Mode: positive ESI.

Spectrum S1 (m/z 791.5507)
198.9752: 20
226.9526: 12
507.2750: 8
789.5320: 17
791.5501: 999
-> Ion formula probably C40H80NaO13+. This ion alone may not settle the call. Retention 21.1 min.

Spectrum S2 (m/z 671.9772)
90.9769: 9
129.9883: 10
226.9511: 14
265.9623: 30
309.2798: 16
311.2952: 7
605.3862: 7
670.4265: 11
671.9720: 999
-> Likely inorganic or metal-containing ion. (p = 0.80). Retention 21.6 min.

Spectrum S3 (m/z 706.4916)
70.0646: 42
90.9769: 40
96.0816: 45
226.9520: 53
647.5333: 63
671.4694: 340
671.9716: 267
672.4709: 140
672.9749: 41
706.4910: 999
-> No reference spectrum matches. No formula scored well. By mass alone: 96.0816 C6H10N+, 70.0646 C4H8N+. Retention 21.7 min.

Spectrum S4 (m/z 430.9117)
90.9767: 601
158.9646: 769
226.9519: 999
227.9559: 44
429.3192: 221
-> Likely inorganic or metal-containing ion. (p = 0.80). Retention 22.5 min.

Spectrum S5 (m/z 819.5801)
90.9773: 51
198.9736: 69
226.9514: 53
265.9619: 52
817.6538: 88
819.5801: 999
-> Ion formula probably C42H84NaO13+. This ion alone may not settle the call. Retention 22.5 min.

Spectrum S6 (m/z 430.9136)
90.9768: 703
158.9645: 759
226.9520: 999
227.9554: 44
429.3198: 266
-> Likely inorganic or metal-containing ion. (p = 0.80). Retention 23.4 min.

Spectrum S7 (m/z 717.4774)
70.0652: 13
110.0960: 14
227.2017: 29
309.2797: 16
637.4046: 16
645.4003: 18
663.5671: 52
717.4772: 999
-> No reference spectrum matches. No formula scored well. By mass alone: 110.0960 C7H12N+, 70.0652 C4H8N+. Often a marker: 70.0652 (proline immonium); isomers are possible. Retention 24.1 min.

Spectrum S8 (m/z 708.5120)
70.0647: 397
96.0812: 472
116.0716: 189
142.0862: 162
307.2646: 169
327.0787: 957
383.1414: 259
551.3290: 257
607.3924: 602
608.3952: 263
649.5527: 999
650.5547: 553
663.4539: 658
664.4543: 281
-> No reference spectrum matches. No formula scored well. Losses from the precursor: C2H7N to 663.4539. By mass alone: 116.0716 C5H10NO2+, 96.0812 C6H10N+, 70.0647 C4H8N+. Often a marker: 70.0647 (proline immonium); isomers are possible. Retention 24.1 min.

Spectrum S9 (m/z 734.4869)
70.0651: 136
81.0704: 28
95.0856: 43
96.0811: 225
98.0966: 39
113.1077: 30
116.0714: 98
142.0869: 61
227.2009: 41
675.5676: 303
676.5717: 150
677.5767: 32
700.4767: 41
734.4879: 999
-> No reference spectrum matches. No formula scored well. By mass alone: 142.0869 C7H12NO2+, 116.0714 C5H10NO2+, 113.1077 C6H13N2+, 98.0966 C6H12N+, 96.0811 C6H10N+, 95.0856 C7H11+, 81.0704 C6H9+, 70.0651 C4H8N+. Often a marker: 70.0651 (proline immonium); isomers are possible. Retention 24.2 min.

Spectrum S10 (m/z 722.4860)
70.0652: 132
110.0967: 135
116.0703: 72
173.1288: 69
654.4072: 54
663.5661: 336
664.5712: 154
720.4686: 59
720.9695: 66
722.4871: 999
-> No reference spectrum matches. No formula scored well. By mass alone: 116.0703 C5H10NO2+, 110.0967 C7H12N+, 70.0652 C4H8N+. Often a marker: 70.0652 (proline immonium); isomers are possible. Retention 24.3 min.

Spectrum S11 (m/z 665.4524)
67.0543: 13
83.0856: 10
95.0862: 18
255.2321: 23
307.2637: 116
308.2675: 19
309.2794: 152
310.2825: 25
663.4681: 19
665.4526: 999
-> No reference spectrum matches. No formula scored well. By mass alone: 95.0862 C7H11+, 83.0856 C6H11+, 67.0543 C5H7+. Retention 24.9 min.

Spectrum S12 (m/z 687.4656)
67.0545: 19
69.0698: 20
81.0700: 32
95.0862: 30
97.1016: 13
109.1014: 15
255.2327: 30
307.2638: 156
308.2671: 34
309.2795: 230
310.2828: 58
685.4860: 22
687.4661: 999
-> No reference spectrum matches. No formula scored well. By mass alone: 109.1014 C8H13+, 97.1016 C7H13+, 95.0862 C7H11+, 81.0700 C6H9+, 69.0698 C5H9+, 67.0545 C5H7+. Retention 25.0 min.

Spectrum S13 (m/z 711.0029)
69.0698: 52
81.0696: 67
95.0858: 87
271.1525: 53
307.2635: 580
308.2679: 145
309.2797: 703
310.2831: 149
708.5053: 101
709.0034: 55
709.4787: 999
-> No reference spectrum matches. No formula scored well. By mass alone: 95.0858 C7H11+, 81.0696 C6H9+, 69.0698 C5H9+. Retention 25.1 min.

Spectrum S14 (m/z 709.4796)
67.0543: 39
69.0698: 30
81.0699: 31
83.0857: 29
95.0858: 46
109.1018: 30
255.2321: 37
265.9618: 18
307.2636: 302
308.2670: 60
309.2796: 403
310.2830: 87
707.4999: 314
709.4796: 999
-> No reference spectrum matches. No formula scored well. By mass alone: 109.1018 C8H13+, 95.0858 C7H11+, 83.0857 C6H11+, 81.0699 C6H9+, 69.0698 C5H9+, 67.0543 C5H7+. Retention 25.1 min.

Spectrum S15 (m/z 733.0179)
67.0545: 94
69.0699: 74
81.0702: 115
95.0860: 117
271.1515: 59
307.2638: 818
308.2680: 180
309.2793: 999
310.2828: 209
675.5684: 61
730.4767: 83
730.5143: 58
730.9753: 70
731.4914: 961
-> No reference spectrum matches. No formula scored well. By mass alone: 95.0860 C7H11+, 81.0702 C6H9+, 69.0699 C5H9+, 67.0545 C5H7+. Retention 25.3 min.

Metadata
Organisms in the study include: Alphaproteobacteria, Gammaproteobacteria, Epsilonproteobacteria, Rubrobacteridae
Acquired on: maXis
Study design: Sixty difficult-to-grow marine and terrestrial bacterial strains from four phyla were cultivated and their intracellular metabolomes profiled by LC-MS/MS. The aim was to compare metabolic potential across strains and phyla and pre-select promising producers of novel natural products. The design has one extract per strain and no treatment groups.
Extract: acetone extract of biomass
Material: bacterial cells
Method: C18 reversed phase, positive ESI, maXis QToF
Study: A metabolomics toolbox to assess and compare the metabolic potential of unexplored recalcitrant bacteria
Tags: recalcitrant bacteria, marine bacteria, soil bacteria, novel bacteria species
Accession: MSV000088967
